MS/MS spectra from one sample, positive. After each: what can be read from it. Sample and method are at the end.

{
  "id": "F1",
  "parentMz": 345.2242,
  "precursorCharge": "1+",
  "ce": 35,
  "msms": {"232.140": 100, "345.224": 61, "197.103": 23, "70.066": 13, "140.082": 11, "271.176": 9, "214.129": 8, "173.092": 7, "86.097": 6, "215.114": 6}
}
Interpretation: Main product ions: 232.140 C8H18N5O3+, 214.129 C8H16N5O2+, 197.103 C8H13N4O2+, 173.092 C7H13N2O3+, 140.082 C6H10N3O+, 70.066 C4H8N+. [M+H]+ of C14H28N6O4; a weak lead is Gly-Arg-Ile, CCC(C)C(NC(=O)C(CCCN=C(N)N)NC(=O)CN)C(=O)O or something close to it. Observed at 492 s.

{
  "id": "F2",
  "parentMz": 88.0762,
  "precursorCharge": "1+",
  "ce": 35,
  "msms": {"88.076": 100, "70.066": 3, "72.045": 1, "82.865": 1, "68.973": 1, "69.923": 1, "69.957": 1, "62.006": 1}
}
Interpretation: Neutral losses: H2O to 70.066. Small ions: 72.045 C3H6NO+, 70.066 C4H8N+. Observed at 510 s.

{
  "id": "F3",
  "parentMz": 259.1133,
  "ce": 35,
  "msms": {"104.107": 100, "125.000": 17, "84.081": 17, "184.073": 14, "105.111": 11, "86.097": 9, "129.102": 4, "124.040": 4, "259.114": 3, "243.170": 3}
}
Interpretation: Ion formula C8H21NO6P+; adduct and structure open. The selected precursor is its M+1 isotope peak. Observed at 479 s.

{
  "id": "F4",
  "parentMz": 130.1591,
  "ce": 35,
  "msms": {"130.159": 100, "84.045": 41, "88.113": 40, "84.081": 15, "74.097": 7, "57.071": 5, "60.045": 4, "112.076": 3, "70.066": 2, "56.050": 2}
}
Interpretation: Neutral losses: C3H6 to 88.113, C4H8 to 74.097. Ion formula C8H20N+; adduct and structure open. Observed at 506 s.

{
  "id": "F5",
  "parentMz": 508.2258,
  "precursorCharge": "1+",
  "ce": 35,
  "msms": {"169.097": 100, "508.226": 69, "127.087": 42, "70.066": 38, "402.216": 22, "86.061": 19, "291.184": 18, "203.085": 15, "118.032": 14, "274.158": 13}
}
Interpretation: Small ions: 169.097 C8H13N2O2+, 127.087 C6H11N2O+, 86.061 C4H8NO+, 70.066 C4H8N+. Ranked ion formulas (unconfirmed): C28H34N3O4S+ 0.28. Observed at 468 s.

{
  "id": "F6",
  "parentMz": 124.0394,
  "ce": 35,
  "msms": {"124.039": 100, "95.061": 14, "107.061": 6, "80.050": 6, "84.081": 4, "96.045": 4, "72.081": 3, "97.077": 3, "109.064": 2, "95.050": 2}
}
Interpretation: Neutral losses: CO to 96.045, CO2 to 80.050. Ion formula probably C6H6NO2+. The call may need more than this one scan. Observed at 479 s.

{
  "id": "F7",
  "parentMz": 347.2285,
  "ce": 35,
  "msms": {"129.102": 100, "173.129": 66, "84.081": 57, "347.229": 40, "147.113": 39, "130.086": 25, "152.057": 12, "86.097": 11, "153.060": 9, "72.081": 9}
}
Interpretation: [M+H]+ of C15H30N4O5; a weak lead is serylisoleucyllysine, CCC(C)C(NC(=O)C(N)CO)C(=O)NC(CCCCN)C(=O)O or something close to it. Observed at 468 s.
Ranked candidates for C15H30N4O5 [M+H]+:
isoleucylseryllysine, CCC(C)C(N)C(=O)NC(CO)C(=O)NC(CCCCN)C(=O)O, p=0.13
Leu-Ser-Lys, CC(C)CC(N)C(=O)NC(CO)C(=O)NC(CCCCN)C(=O)O, p=0.09
serylisoleucyllysine, CCC(C)C(NC(=O)C(N)CO)C(=O)NC(CCCCN)C(=O)O, p=0.06
serylleucyllysine, CC(C)CC(NC(=O)C(N)CO)C(=O)NC(CCCCN)C(=O)O, p=0.05
none of these, p=0.67

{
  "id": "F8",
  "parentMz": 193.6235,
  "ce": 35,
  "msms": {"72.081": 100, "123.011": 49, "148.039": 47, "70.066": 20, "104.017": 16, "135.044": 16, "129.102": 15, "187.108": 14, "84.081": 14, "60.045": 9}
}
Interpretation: Unknown. The spectrum may be mixed. Observed at 484 s.

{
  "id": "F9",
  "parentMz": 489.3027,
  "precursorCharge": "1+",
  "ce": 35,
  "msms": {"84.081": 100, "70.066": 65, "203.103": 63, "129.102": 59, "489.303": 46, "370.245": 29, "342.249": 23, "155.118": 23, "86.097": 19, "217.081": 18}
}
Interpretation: Ion formula probably C21H41N6O7+. Another ion of the same compound would help confirm this. Observed at 489 s.

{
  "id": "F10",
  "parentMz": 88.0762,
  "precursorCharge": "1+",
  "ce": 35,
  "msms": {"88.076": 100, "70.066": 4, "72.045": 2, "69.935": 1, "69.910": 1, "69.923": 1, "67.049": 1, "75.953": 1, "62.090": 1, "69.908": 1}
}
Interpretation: Neutral losses: H2O to 70.066. Small ions: 72.045 C3H6NO+, 70.066 C4H8N+. Observed at 489 s.

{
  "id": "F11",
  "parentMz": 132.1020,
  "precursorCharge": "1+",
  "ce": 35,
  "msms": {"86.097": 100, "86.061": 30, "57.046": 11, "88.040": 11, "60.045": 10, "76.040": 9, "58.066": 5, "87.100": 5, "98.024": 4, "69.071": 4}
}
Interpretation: Neutral losses: CH2O2 to 86.097, C2H6O to 86.061. Ion formula C6H14NO2+; adduct and structure open. A better scan would help confirm this. Observed at 498 s.

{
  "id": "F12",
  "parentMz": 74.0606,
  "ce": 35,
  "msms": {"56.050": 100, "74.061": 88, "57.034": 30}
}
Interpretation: Neutral losses: NH3 to 57.034, H2O to 56.050. Ion formula probably C3H8NO+. Observed at 505 s.
Ranked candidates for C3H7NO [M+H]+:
2-aminoprop-2-en-1-ol, C=C(N)CO, p=0.15
N-Methylacetamide, CNC(C)=O, p=0.11
Propanamide, CCC(N)=O, p=0.09
3-aminoprop-2-en-1-ol, NC=CCO, p=0.08
Aminoacetone, CC(=O)CN, p=0.07
none of these, p=0.50

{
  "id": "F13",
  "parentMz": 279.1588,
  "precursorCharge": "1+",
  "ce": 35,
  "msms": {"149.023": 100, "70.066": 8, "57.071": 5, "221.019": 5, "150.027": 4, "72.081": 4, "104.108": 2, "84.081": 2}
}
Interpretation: [M+H]+ of C16H22O4; a weak lead is Dibutyl phthalate, CCCCOC(=O)c1ccccc1C(=O)OCCCC or something close to it. Class: Benzene and substituted derivatives. A better scan would help confirm this. Observed at 491 s.
Ranked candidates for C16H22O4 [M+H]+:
Dibutyl phthalate, CCCCOC(=O)c1ccccc1C(=O)OCCCC, p=0.23
Octyl hydrogen phthalate, CCCCCCCCOC(=O)c1ccccc1C(=O)O, p=0.04
Diisobutyl phthalate, CC(C)COC(=O)c1ccccc1C(=O)OCC(C)C, p=0.04
Butyl isobutyl phthalate, CCCCOC(=O)c1ccccc1C(=O)OCC(C)C, p=0.03
none of these, p=0.66

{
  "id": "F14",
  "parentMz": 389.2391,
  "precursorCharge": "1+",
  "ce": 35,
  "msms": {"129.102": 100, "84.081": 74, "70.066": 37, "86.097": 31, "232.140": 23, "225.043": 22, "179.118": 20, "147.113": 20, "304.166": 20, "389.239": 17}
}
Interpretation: C17H33N4O6+; most likely C17H32N4O6 as [M+H]+. No structure assigned. A better scan would help confirm this. The spectrum may be mixed. Observed at 488 s.

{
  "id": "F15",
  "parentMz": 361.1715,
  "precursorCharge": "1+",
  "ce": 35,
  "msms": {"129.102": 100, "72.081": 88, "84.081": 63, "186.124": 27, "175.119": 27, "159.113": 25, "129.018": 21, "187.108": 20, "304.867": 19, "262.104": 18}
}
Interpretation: [M+H]+ of C14H24N4O7; a weak lead is Val-Asn-Glu, CC(C)C(N)C(=O)NC(CC(N)=O)C(=O)NC(CCC(=O)O)C(=O)O or something close to it. Class: Polypeptides. The spectrum may be mixed. Observed at 505 s.
Ranked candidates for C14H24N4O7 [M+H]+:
Val-Asn-Glu, CC(C)C(N)C(=O)NC(CC(N)=O)C(=O)NC(CCC(=O)O)C(=O)O, p=0.32
none of these, p=0.68

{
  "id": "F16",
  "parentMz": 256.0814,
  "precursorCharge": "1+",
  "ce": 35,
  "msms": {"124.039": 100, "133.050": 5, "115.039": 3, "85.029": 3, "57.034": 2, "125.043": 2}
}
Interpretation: Neutral losses: C5H8O4 to 124.039. Likely ribosylnicotinic acid, O=C([O-])c1ccc[n+](C2OC(CO)C(O)C2O)c1 (C11H14NO6, [M]+). Observed at 471 s.
Ranked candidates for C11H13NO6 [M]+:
ribosylnicotinic acid, O=C([O-])c1ccc[n+](C2OC(CO)C(O)C2O)c1, p=0.83
none of these, p=0.17

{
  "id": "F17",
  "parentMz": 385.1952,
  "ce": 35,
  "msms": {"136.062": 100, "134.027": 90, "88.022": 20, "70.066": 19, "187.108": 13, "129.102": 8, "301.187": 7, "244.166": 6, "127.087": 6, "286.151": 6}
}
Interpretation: Small ions: 136.062 C5H6N5+, 129.102 C6H13N2O+, 127.087 C6H11N2O+, 70.066 C4H8N+. The spectrum may be mixed. Observed at 501 s.

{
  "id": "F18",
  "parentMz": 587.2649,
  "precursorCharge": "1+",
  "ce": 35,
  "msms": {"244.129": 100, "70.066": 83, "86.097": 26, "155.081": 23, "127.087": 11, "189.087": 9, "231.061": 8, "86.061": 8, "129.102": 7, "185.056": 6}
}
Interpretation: Main product ions: 244.129 C10H18N3O4+, 189.087 C7H13N2O4+, 155.081 C7H11N2O2+, 127.087 C6H11N2O+, 86.097 C5H12N+, 70.066 C4H8N+. Ion formula probably C24H39N6O11+. Observed at 472 s.

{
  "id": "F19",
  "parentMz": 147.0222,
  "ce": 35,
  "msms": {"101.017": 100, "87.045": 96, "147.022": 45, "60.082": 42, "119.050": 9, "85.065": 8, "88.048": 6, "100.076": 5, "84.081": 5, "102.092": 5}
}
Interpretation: Neutral losses: CH2O2 to 101.017. Ion formula probably C4H7N2O2S+. Observed at 477 s.
Ranked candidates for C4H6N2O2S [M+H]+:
2-Aminothiazoline-4-carboxylic acid, NC1=NC(C(=O)O)CS1, p=0.34
none of these, p=0.66

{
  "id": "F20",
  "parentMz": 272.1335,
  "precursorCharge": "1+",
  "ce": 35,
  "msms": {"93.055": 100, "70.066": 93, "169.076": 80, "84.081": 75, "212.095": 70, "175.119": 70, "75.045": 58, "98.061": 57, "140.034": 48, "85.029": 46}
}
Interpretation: Ion formula probably C9H22NO8+. The spectrum may be mixed. Observed at 480 s.

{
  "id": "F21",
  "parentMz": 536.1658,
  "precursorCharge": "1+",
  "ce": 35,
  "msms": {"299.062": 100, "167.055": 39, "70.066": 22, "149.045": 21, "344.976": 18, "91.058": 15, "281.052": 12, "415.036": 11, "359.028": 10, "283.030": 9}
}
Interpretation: Small ions: 149.045 C5H9O5+, 70.066 C4H8N+. Observed at 483 s.

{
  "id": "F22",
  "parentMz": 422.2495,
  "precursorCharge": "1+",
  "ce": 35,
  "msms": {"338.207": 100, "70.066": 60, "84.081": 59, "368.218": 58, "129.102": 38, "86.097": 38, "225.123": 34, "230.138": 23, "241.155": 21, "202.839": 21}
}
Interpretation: Neutral losses: 3 H2O to 368.218. Ion formula probably C18H36N3O8+. Observed at 485 s.

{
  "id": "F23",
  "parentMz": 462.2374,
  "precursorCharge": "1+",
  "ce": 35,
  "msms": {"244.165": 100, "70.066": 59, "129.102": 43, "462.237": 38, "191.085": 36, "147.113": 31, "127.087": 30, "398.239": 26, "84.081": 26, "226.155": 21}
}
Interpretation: Peaks explained: 244.165 C11H22N3O3+, 129.102 C6H13N2O+, 70.066 C4H8N+. C19H36N5O6S+; most likely C19H35N5O6S as [M+H]+. No structure assigned. Observed at 506 s.

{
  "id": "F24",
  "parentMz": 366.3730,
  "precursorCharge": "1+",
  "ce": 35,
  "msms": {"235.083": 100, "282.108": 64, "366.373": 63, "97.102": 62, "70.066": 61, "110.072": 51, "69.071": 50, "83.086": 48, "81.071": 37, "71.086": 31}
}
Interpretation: Peaks explained: 97.102 C7H13+, 83.086 C6H11+, 81.071 C6H9+, 71.086 C5H11+, 70.066 C4H8N+, 69.071 C5H9+. Ion formula C24H48NO+; adduct and structure open. Observed at 477 s.

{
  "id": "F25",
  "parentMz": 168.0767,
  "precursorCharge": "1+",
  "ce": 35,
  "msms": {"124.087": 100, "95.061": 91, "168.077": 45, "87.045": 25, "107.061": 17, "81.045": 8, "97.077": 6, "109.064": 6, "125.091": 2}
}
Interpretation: Neutral losses: CO2 to 124.087. Likely Spinacine, O=C(O)C1Cc2[nH]cnc2CN1 (C7H9N3O2, [M+H]+). Observed at 500 s.
Ranked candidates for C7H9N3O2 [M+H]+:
Spinacine, O=C(O)C1Cc2[nH]cnc2CN1, p=0.76
none of these, p=0.24

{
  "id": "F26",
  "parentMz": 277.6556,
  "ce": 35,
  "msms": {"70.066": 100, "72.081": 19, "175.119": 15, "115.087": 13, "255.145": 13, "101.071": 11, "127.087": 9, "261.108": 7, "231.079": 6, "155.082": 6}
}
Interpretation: Small ions: 72.081 C4H10N+, 70.066 C4H8N+. Observed at 470 s.

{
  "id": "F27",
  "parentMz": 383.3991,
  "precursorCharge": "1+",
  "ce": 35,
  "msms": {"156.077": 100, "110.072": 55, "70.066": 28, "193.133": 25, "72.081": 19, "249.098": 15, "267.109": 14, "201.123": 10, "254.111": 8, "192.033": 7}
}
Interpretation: Ion formula C24H51N2O+; adduct and structure open. Another ion of the same compound would help confirm this. Some main peaks are unassigned, so the spectrum may be mixed. Observed at 473 s.

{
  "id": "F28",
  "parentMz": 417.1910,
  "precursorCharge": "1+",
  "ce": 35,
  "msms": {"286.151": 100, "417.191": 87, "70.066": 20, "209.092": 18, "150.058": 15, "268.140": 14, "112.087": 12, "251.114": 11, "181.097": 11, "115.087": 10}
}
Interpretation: [M+H-H2O]+ of C16H30N6O6S; a weak lead is Glu-Arg-Met, CSCCC(NC(=O)C(CCCN=C(N)N)NC(=O)C(N)CCC(=O)O)C(=O)O or something close to it. Observed at 478 s.
Ranked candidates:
Glu-Arg-Met, CSCCC(NC(=O)C(CCCN=C(N)N)NC(=O)C(N)CCC(=O)O)C(=O)O as [M+H-H2O]+, p=0.28
CSCCC(NC(=O)C(CCCNC(=N)N)NC(=O)C1CCC(=O)N1)C(=O)O as [M+H]+ (in silico), p=0.04
none of these, p=0.68

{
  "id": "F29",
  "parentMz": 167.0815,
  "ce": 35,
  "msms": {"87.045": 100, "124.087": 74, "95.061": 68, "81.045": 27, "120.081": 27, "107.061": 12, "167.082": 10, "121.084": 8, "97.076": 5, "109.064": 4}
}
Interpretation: Neutral losses: C2H4O2 to 107.061. Ion formula probably C8H11N2O2+. Possibly formed in the source. Observed at 503 s.

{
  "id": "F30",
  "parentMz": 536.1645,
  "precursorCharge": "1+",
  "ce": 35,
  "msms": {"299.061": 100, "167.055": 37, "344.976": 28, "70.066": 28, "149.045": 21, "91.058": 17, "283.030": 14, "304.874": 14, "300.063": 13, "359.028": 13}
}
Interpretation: Small ions: 149.045 C5H9O5+, 70.066 C4H8N+. Observed at 504 s.

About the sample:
Organism or sample type: Bacteroides fragilis
MS platform: Thermo Q-Exactive HF
Preparation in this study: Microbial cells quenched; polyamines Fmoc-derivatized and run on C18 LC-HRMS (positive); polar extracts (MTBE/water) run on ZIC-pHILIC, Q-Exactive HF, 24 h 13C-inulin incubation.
Sample: time: 24 h; material: microbial cells; method: HILIC-HRMS; treatment: 13C-labelled inulin tracer; strain: ATCC 25285
Data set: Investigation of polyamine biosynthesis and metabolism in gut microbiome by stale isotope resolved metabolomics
